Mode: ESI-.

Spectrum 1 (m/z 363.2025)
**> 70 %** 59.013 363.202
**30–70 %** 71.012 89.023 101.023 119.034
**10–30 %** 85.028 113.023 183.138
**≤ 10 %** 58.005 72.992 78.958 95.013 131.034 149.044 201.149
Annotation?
Best ion formula, uncertain: C17H31O8-. The call may need more than this one scan. Collision energy 27.5.

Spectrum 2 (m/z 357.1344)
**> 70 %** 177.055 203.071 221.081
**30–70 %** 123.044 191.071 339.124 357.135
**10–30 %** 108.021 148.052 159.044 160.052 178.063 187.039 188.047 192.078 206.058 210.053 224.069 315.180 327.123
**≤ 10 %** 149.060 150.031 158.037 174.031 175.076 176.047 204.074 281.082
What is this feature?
Small ions: 150.031 C6H4N3O2-, 108.021 C4H2N3O-. Collision energy 27.5.

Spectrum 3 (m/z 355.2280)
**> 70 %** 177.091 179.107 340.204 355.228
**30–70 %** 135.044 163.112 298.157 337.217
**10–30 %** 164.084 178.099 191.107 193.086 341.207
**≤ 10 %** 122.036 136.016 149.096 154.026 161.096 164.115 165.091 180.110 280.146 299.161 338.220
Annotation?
Precursor loses H2O to 337.217. Small ions: 122.036 C5H4N3O-. Collision energy 27.5.

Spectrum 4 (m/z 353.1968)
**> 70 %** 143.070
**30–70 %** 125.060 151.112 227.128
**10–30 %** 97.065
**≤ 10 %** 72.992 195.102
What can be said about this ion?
Best ion formula, uncertain: C19H29O6-. Collision energy 27.5.

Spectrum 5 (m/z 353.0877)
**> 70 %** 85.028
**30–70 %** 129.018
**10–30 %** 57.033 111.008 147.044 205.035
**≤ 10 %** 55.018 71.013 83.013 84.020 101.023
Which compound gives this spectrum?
Likely formula C16H18O9 ([M-H]-, ion C16H17O9-). Collision energy 27.5.

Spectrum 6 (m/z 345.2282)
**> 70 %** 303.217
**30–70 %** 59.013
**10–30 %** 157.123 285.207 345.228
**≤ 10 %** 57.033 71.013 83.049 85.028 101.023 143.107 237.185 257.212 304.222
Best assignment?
Precursor loses C2H2O to 303.217, C2H4O2 to 285.207. Collision energy 27.5.

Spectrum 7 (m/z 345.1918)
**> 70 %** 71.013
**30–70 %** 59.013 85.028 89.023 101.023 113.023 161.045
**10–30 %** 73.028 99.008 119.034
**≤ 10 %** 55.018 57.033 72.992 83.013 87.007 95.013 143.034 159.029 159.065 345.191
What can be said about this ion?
Best ion formula, uncertain: C17H29O7-. The call may need more than this one scan. Collision energy 27.5.

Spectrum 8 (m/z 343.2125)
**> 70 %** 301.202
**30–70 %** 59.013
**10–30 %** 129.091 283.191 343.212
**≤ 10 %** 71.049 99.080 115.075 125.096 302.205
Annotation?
Best ion formula, uncertain: C18H31O6-. The call may need more than this one scan. Estimated probability 0.53. Collision energy 27.5.
Peaks:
343.212 = precursor
301.202 = C16H29O5- loss of C2H2O
283.191 = C16H27O4- loss of C2H4O2

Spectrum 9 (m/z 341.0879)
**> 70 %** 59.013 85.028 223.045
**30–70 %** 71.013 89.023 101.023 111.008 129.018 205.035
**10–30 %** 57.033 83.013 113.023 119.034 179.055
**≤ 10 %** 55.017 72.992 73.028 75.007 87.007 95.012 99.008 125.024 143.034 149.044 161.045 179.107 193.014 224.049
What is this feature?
Likely formula C15H18O9 ([M-H]-, ion C15H17O9-). Collision energy 27.5.

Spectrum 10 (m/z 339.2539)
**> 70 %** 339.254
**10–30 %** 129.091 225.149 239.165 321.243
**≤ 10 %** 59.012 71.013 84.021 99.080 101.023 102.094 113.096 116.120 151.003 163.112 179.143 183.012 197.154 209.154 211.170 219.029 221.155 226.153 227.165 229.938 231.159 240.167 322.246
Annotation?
Likely formula C20H36O4 ([M-H]-, ion C20H35O4-). Estimated probability 0.98. Collision energy 27.5.
Peaks:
339.254 = precursor
321.243 = C20H33O3- loss of H2O
239.165 = C14H23O3-
227.165 = C13H23O3-
225.149 = C13H21O3-
221.155 = C14H21O2-
211.170 = C13H23O2-
209.154 = C13H21O2-
197.154 = C12H21O2-
179.143 = C12H19O-

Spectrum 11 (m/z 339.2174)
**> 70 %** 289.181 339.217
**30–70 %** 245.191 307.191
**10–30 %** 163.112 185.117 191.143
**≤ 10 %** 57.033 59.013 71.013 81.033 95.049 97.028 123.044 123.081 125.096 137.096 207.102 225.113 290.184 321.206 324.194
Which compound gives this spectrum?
Precursor loses CH4O to 307.191. Formula candidates: C19H31O5- 0.88. If right, neutral C19H32O5, [M-H]-. Assuming C19H31O5-: main product ions: 307.191 C18H27O4-, 289.181 C18H25O3-, 245.191 C17H25O-, 225.113 C12H17O4-, 125.096 C8H13O-. Collision energy 27.5.

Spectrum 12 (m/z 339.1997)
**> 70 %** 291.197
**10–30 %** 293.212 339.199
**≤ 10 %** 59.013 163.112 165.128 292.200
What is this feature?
Precursor loses CH4S to 291.197. Formula candidates: C19H31O3S- 0.37. Collision energy 27.5.

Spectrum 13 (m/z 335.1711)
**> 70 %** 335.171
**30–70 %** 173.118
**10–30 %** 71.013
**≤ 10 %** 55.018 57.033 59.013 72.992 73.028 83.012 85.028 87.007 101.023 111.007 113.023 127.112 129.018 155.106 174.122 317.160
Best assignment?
Formula candidates: C16H23N4O4- 0.08. Collision energy 27.5.

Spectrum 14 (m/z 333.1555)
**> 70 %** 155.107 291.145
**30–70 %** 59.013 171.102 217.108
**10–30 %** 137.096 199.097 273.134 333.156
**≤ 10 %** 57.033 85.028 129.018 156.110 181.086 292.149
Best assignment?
Precursor loses C2H2O to 291.145, C2H4O2 to 273.134. Collision energy 27.5.

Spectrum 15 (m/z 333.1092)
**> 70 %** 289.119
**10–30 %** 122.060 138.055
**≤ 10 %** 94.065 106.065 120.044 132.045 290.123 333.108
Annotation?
Precursor loses CO2 to 289.119. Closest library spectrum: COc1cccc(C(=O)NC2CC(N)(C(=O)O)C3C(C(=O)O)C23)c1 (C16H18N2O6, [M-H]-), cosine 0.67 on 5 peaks; too weak to name it. Collision energy 27.5.

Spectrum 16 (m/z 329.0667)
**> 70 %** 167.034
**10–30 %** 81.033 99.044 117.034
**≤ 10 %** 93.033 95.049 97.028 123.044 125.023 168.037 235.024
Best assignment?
Best ion formula, uncertain: C17H13O7-. Collision energy 27.5.

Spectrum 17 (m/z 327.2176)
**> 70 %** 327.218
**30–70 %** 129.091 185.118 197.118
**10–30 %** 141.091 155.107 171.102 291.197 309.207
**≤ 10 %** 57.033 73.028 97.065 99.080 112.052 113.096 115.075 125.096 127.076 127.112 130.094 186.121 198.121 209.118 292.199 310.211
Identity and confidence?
Precursor loses H2O to 309.207, 2 H2O to 291.197. Collision energy 27.5.

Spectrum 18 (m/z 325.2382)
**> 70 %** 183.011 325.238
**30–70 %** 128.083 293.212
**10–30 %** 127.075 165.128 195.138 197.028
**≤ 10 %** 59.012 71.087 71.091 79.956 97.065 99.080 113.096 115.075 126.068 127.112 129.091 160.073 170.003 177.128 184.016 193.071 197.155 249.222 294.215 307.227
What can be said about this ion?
Likely formula C19H34O4 ([M-H]-, ion C19H33O4-). Collision energy 27.5.

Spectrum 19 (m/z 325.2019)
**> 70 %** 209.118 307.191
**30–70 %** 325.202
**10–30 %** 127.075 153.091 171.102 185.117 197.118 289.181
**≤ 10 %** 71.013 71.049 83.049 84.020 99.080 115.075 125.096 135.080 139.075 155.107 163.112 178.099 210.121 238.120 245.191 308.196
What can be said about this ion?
Precursor loses H2O to 307.191, 2 H2O to 289.181. Collision energy 27.5.

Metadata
Species named by the depositors: Bombax ceiba
MS platform: Q Exactive
Data set: Reference metabolome of Bombax ceiba, several tissues, redundant spectra removed
